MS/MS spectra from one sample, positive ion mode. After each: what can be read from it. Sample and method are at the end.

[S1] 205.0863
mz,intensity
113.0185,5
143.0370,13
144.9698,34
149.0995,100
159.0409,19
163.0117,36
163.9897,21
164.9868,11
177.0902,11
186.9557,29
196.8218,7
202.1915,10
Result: Best ion formula, uncertain: C12H13O3+. A better scan would help confirm this. Much of the strong signal is not assigned to this ion. It comes off at 2.0 min.

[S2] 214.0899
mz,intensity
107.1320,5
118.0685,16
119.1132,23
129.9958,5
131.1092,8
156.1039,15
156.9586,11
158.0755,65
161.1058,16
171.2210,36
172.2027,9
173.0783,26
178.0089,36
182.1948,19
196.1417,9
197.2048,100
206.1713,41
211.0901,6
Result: Best ion formula, uncertain: C10H16NO2S+. A better scan would help confirm this. Much of the strong signal is not assigned to this ion. It comes off at 2.1 min.

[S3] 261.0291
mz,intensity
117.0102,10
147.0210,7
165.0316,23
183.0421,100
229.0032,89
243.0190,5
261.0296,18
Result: Reads as metal adduct ion. It comes off at 2.3 min.

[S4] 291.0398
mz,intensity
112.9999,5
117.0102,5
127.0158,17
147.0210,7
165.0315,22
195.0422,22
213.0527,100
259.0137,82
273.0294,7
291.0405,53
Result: Reads as metal adduct ion. It comes off at 2.4 min.

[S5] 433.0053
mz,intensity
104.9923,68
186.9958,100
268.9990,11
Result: Probably not a sample metabolite as such: salt cluster ion, C10H15O10Na6+. It comes off at 2.5 min.

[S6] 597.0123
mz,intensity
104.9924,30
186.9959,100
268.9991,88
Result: Probably not a sample metabolite as such: salt cluster ion, C14H21O14Na8+. It comes off at 2.5 min.

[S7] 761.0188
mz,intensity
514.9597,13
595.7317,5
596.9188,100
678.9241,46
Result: Probably not a sample metabolite as such: salt cluster ion, C18H27O18Na10+. A better scan would help confirm this. It comes off at 2.5 min.

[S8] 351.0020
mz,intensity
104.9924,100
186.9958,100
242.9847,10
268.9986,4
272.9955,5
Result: Probably not a sample metabolite as such: salt cluster ion, C8H12O8Na5+. It comes off at 2.6 min.

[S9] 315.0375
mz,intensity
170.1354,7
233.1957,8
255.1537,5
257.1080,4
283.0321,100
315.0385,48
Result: Best ion formula, uncertain: C7H18NaO8P2+. A better scan would help confirm this. Much of the strong signal is not assigned to this ion. It comes off at 2.7 min.

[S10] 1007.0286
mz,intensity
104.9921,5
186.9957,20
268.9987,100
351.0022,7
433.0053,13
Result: Probably not a sample metabolite as such: salt cluster ion, C24H36O24Na13+. It comes off at 2.7 min.

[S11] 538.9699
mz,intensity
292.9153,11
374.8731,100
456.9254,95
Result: Reads as inorganic or metal-containing ion. It comes off at 2.8 min.

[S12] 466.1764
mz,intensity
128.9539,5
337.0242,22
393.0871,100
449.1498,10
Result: Formula candidates: C28H24N3O4+ (79% of fragment height). If right, neutral C28H23N3O4, [M+H]+. Assuming C28H24N3O4+: fragment formulas: 449.1498 C28H21N2O4+, 393.0871 C24H13N2O4+. It comes off at 2.9 min.

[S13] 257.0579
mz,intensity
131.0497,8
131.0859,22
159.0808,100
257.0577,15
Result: Neutral losses: H3PO4 to 159.0808. By mass alone: 131.0859 C10H11+. Formula candidates: C12H14ClO4+ (95% of fragment height); C11H14O5P+ (95% of fragment height). It comes off at 3.0 min.

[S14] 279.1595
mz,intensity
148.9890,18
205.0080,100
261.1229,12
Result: The ion is C16H23O4+. A better scan would help confirm this. Much of the strong signal is not assigned to this ion. It comes off at 3.1 min.

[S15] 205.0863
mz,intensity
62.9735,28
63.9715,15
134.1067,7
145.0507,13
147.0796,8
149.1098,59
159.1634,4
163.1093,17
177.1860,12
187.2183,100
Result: Best ion formula, uncertain: C12H13O3+. A better scan would help confirm this. Much of the strong signal is not assigned to this ion. It comes off at 3.4 min.

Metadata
Species: Homo sapiens
Instrument: LTQ Velos ETD
Method: lipidomics LC-MS/MS positive mode
Material: cerebrospinal fluid
Clinical group: reference population (no known metabolic disease)
Study: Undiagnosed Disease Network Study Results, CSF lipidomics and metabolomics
